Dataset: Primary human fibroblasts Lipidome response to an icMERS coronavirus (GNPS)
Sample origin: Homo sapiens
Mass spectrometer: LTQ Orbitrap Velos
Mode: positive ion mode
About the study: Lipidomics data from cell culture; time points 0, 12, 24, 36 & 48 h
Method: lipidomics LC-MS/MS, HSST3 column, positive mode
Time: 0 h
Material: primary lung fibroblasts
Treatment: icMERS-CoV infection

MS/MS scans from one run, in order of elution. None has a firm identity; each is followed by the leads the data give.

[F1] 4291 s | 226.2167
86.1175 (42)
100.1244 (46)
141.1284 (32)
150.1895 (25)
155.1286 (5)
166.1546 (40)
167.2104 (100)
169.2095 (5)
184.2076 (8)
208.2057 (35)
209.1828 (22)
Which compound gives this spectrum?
Ion formula probably C14H28NO+. Much of the strong signal is not assigned to this ion.

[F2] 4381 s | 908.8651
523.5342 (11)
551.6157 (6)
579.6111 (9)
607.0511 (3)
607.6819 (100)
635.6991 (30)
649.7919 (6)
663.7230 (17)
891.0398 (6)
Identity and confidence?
The ion is C57H114NO6+.

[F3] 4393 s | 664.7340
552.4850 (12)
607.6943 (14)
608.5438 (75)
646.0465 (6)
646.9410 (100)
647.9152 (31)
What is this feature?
Reads as inorganic or metal-containing ion. A better scan would help confirm this. (p = 0.76)

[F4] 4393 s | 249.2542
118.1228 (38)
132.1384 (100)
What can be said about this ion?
Fragments with one fitting formula: 132.1384 C7H18NO+, 118.1228 C6H16NO+.

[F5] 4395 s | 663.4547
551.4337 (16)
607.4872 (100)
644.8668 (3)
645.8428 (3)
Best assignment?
Ion formula probably C42H64O4P+. A better scan would help confirm this. Much of the strong signal is not assigned to this ion.

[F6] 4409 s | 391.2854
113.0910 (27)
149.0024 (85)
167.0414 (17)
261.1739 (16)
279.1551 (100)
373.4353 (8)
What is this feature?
Ion formula probably C24H39O4+. A better scan would help confirm this. Much of the strong signal is not assigned to this ion.

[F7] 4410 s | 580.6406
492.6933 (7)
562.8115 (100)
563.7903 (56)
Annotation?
Ion formula probably C39H82NO+.

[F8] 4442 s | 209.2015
100.1124 (6) <C6H14N+>
139.1232 (2) <C8H15N2+ (loss of C5H10)>
152.1436 (1) <C10H18N+ (loss of C3H7N)>
153.1388 (1) <C9H17N2+ (loss of C4H8)>
182.1905 (4) <C12H24N+ (loss of HCN)>
209.2013 (100) <C13H25N2+ (precursor)>
What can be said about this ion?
C13H25N2+; most likely C13H24N2 as [M+H]+. No structure assigned. (p = 0.82)

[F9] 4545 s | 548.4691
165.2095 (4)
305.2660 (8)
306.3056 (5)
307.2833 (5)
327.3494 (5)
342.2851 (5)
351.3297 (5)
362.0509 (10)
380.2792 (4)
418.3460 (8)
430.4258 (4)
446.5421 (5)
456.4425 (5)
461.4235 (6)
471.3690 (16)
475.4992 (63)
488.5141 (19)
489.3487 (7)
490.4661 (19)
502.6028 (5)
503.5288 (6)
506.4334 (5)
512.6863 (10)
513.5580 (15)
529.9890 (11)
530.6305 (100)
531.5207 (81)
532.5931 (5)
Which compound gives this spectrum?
Ion formula probably C34H62NO4+. A better scan would help confirm this. Much of the strong signal is not assigned to this ion.

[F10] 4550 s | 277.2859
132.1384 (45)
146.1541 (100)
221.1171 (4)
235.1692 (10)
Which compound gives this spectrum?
Fragments with one fitting formula: 146.1541 C8H20NO+, 132.1384 C7H18NO+.

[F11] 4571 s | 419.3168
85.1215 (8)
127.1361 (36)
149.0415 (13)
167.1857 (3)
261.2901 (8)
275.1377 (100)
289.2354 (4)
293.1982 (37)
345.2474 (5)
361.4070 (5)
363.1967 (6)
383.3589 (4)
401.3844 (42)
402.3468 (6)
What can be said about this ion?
Ion formula probably C26H43O4+. A better scan would help confirm this. Much of the strong signal is not assigned to this ion.

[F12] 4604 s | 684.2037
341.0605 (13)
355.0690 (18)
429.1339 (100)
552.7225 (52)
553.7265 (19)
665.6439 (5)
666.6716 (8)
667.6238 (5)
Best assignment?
Reads as siloxane background ion. A better scan would help confirm this. (p = 0.93)

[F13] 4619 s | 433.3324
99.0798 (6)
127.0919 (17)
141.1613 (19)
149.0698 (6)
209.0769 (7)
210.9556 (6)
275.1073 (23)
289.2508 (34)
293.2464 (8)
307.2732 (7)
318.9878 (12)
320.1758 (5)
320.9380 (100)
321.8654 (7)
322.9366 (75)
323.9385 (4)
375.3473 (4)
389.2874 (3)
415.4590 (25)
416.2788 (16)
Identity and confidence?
Ion formula probably C27H45O4+. Much of the strong signal is not assigned to this ion.

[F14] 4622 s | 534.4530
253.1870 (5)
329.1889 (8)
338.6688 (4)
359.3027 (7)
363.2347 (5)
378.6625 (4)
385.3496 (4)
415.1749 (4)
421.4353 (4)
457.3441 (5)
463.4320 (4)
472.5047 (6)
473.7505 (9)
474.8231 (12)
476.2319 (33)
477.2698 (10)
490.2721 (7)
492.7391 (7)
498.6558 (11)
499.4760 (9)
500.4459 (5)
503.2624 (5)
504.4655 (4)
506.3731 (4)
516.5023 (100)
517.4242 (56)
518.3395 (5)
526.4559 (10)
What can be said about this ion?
Ion formula probably C33H60NO4+.

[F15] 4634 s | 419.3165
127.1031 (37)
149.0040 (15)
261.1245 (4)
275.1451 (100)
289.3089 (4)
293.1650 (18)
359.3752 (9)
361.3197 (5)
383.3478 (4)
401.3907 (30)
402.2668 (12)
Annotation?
Ion formula probably C26H43O4+. A better scan would help confirm this. Much of the strong signal is not assigned to this ion.
